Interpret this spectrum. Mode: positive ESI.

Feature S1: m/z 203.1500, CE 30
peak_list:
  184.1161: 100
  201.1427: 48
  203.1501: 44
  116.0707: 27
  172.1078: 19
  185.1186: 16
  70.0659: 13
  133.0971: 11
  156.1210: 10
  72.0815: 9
Composition C8H19N4O2+; not identified further. Much of the strong signal is not assigned to this ion. It comes off at 13.9 min.

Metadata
Source: Mus musculus gut microbiota
Acquired on: Thermo Q Exactive Orbitrap
Sample metadata: material: culture medium of fecal microbiota; treatment: 13C-inulin; dose: 4 g/L; method: HILIC positive mode; time: 24 h; matrix: Media
Data set: Analysis of metabolites in gut microbioal culture media and microbial cells
Repository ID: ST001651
